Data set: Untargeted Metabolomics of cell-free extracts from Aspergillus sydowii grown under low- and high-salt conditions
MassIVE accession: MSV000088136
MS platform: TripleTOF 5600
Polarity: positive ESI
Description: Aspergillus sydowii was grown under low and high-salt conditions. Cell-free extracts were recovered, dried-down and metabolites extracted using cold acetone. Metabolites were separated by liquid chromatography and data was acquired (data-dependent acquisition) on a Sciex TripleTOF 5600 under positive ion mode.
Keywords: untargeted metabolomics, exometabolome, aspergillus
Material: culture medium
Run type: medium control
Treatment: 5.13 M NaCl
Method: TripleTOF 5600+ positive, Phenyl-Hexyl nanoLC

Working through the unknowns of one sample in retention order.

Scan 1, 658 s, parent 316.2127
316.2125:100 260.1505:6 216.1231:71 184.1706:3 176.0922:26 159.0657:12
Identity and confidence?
Tentatively COC(=O)CCC(=O)OCCN1C(C)(C)CC(O)CC1(C)C (C16H29NO5, [M+H]+). (p = 0.64).
Peaks: 316.2125: precursor; 260.1505: C12H22NO5+ (loss of C4H8); 216.1231: C10H18NO4+ (loss of C6H12O); 176.0922: C7H14NO4+ (loss of C9H16O); 159.0657: C7H11O4+ (loss of C9H19NO)
Chance of each structure for C16H29NO5 [M+H]+: 64% COC(=O)CCC(=O)OCCN1C(C)(C)CC(O)CC1(C)C; 6% C=C(CC(=O)OC)OOCCN1C(C)(C)CC(O)CC1(C)C; 3% COC(=O)CCC(=O)OCCN1C(C)(C)CCC(O)C1(C)C; 27% none of these

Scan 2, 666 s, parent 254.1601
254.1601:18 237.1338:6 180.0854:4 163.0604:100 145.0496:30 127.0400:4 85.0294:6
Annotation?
Tentative composition C10H24NO6+. Much of the strong signal is not assigned to this ion.

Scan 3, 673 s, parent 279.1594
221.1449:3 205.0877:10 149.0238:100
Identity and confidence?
Tentatively Dibutyl phthalate, CCCCOC(=O)c1ccccc1C(=O)OCCCC or a related isomer (C16H22O4, [M+H]+). Class: Benzene and substituted derivatives. (p = 0.53).
Peaks: 205.0877: C12H13O3+ (loss of C4H10O); 149.0238: C8H5O3+ (loss of C8H18O)
Chance of each structure for C16H22O4 [M+H]+: 43% Dibutyl phthalate, CCCCOC(=O)c1ccccc1C(=O)OCCCC; 14% Butyl isobutyl phthalate, CCCCOC(=O)c1ccccc1C(=O)OCC(C)C; 10% Octyl hydrogen phthalate, CCCCCCCCOC(=O)c1ccccc1C(=O)O; 4% Diisobutyl phthalate, CC(C)COC(=O)c1ccccc1C(=O)OCC(C)C; 29% none of these

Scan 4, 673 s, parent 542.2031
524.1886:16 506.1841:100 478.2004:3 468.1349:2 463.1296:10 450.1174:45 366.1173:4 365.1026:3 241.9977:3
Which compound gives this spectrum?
Neutral losses: 2 H2O to 506.1841.

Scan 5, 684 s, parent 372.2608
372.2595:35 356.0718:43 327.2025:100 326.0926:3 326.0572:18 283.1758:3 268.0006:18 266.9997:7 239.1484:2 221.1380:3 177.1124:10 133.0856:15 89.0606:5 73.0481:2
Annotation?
Neutral losses: C2H7N to 327.2025. Low-mass fragments fit 89.0606 C4H9O2+.

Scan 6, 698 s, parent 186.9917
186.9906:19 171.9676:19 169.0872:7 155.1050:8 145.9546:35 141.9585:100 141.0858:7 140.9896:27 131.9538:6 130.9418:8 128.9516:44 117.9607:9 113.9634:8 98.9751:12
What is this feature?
Reads as inorganic or metal-containing ion. (p = 0.80)

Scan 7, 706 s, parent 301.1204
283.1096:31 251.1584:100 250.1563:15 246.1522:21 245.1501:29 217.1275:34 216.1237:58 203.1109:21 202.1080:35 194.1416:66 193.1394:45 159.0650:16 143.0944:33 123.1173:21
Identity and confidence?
Tentative composition C16H17N2O4+. A better scan would help confirm this.

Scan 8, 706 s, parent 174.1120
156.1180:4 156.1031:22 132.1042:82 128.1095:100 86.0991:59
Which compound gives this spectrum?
Tentative composition C8H16NO3+. A better scan would help confirm this.

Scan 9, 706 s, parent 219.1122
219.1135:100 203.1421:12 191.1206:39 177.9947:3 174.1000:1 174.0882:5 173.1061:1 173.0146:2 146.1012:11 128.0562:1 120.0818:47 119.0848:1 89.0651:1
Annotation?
Tentative composition C12H15N2O2+. A better scan would help confirm this.

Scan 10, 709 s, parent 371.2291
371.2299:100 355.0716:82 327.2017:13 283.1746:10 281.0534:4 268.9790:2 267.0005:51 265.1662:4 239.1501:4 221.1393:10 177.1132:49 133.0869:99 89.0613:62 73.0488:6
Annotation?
Reads as siloxane background ion. (p = 0.95)

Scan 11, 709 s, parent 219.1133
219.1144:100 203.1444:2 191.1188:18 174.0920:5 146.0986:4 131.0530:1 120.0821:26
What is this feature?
C12H15N2O2+; most likely C12H14N2O2 as [M+H]+. No structure assigned. (p = 0.80).
Peaks: 219.1144: precursor; 191.1188: C11H15N2O+ (loss of CO); 174.0920: C11H12NO+ (loss of CH3NO); 120.0821: C8H10N+ (loss of C4H5NO2)
Chance of each structure for C12H14N2O2 [M+H]+: 48% Cyclo(L-Phe-Ala), CC1NC(=O)C(Cc2ccccc2)NC1=O; 52% none of these

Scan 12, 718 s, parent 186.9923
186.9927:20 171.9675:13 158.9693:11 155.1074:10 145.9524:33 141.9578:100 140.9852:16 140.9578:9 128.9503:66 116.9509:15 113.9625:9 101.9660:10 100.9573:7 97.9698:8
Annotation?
Reads as inorganic or metal-containing ion. (p = 0.80)

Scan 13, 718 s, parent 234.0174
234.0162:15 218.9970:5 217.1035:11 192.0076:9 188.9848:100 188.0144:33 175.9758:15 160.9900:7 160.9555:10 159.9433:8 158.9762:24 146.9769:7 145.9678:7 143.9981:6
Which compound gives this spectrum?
Reads as inorganic or metal-containing ion. (p = 0.80)

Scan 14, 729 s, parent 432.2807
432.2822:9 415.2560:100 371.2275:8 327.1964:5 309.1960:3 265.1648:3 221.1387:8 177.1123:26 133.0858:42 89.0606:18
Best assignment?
[M+NH4]+ of C18H38O10, probably Nonaethylene glycol, OCCOCCOCCOCCOCCOCCOCCOCCOCCO. Class: Organooxygen compounds. (p = 0.86).
Peaks: 432.2822: precursor; 415.2560: C18H39O10+ (loss of NH3); 371.2275: C16H35O9+ (loss of C2H7NO); 221.1387: C10H21O5+; 177.1123: C8H17O4+; 133.0858: C6H13O3+; 89.0606: C4H9O2+
Chance of each structure for C18H38O10 [M+NH4]+: 86% Nonaethylene glycol, OCCOCCOCCOCCOCCOCCOCCOCCOCCO; 14% none of these

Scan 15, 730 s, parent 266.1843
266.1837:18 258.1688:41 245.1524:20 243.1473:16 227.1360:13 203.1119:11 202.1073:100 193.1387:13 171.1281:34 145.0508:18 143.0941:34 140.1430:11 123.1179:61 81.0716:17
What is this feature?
Low-mass fragments fit 140.1430 C9H18N+, 123.1179 C9H15+.

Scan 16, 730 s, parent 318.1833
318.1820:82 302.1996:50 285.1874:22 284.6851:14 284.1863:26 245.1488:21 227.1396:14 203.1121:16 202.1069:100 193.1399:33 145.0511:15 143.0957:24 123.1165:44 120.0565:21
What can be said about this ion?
Tentative composition C17H24N3O3+. A better scan would help confirm this. Much of the strong signal is not assigned to this ion.

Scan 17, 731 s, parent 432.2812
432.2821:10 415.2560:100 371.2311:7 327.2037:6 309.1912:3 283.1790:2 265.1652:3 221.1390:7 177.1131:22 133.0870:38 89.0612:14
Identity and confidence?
[M+NH4]+ of C18H38O10, probably Nonaethylene glycol, OCCOCCOCCOCCOCCOCCOCCOCCOCCO. Class: Organooxygen compounds. (p = 0.86).
Peaks: 432.2821: precursor; 415.2560: C18H39O10+ (loss of NH3); 371.2311: C16H35O9+ (loss of C2H7NO); 327.2037: C14H31O8+ (loss of C4H11NO2); 221.1390: C10H21O5+; 177.1131: C8H17O4+; 133.0870: C6H13O3+; 89.0612: C4H9O2+
Chance of each structure for C18H38O10 [M+NH4]+: 86% Nonaethylene glycol, OCCOCCOCCOCCOCCOCCOCCOCCOCCO; 14% none of these

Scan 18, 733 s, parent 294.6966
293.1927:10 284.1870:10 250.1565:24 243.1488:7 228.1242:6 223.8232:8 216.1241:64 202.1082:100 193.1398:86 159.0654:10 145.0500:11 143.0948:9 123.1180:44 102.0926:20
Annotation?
No annotation.

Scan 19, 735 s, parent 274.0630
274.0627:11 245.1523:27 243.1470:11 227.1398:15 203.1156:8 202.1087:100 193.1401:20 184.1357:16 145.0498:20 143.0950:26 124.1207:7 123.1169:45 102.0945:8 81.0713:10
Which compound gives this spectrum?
Low-mass fragments fit 81.0713 C6H9+.

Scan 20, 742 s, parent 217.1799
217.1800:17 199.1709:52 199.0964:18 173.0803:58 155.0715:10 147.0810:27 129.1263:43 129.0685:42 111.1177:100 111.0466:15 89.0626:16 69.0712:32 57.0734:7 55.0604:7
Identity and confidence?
C12H25O3+; most likely C12H24O3 as [M+H]+. No structure assigned.

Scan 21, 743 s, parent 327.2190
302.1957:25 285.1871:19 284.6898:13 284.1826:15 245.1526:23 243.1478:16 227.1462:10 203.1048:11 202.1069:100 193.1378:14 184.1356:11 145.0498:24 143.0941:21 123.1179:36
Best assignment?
Low-mass fragments fit 123.1179 C9H15+.

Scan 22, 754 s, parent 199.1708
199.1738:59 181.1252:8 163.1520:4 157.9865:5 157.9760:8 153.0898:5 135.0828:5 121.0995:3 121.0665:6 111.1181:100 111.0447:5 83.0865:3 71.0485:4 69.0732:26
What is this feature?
Ranked ion formulas (unconfirmed): C12H23O2+, score 0.28. Low-mass fragments fit 111.1181 C8H15+.

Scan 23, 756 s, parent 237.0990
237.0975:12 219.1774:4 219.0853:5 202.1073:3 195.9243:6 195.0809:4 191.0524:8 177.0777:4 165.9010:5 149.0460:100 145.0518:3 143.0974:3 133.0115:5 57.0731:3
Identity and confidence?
Ranked ion formulas (unconfirmed): C10H13N4O3+, score 0.14.

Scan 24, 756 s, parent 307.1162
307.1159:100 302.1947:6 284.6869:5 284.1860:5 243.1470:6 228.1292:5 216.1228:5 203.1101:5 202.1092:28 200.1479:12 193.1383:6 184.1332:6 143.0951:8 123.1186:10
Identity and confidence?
Composition C14H20NaO6+; not identified further. Another ion of the same compound would help confirm this.

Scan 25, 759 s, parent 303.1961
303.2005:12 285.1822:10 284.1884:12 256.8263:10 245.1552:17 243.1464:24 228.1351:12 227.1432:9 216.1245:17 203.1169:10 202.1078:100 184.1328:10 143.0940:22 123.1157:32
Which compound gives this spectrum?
Tentative composition C19H27O3+. The call may need more than this one scan. Much of the strong signal is not assigned to this ion.

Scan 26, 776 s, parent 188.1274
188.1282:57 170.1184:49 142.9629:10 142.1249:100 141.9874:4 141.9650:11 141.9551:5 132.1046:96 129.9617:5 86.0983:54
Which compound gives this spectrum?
Tentative composition C9H18NO3+. A better scan would help confirm this.

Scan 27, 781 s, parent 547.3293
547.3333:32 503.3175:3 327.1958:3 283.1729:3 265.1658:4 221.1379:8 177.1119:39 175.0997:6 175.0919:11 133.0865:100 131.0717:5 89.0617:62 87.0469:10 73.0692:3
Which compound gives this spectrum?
Tentative composition C24H51O13+. Another ion of the same compound would help confirm this. (p = 0.64).
Peaks: 547.3333: precursor; 265.1658: C12H25O6+; 221.1379: C10H21O5+; 177.1119: C8H17O4+; 133.0865: C6H13O3+; 131.0717: C6H11O3+

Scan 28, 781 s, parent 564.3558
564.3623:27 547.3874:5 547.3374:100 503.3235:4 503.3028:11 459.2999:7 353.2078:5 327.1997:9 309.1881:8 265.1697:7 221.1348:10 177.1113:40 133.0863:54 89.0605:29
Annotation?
[M+NH4]+ of C24H50O13, probably dodecaethylene glycol, OCCOCCOCCOCCOCCOCCOCCOCCOCCOCCOCCOCCO. Class: Organooxygen compounds. (p = 0.80).
Peaks: 564.3623: precursor; 547.3374: C24H51O13+ (loss of NH3); 309.1881: C21H25O2+; 221.1348: C17H17+; 133.0863: C6H13O3+; 89.0605: C4H9O2+
Chance of each structure for C24H50O13 [M+NH4]+: 80% dodecaethylene glycol, OCCOCCOCCOCCOCCOCCOCCOCCOCCOCCOCCOCCO; 20% none of these

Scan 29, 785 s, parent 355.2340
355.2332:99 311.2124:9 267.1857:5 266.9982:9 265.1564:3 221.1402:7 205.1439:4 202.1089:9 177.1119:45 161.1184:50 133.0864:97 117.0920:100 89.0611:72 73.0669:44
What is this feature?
Tentatively CCOCCOCCOCCOCCOCCOCCOCCO (C16H34O8, [M+H]+). Class: Organooxygen compounds. (p = 0.56).
Peaks: 355.2332: precursor; 221.1402: C10H21O5+ (loss of C6H14O3); 205.1439: C10H21O4+ (loss of C6H14O4); 177.1119: C8H17O4+ (loss of C8H18O4); 161.1184: C8H17O3+ (loss of C8H18O5); 133.0864: C6H13O3+; 117.0920: C6H13O2+; 89.0611: C4H9O2+
Chance of each structure for C16H34O8 [M+H]+: 56% CCOCCOCCOCCOCCOCCOCCOCCO; 44% none of these
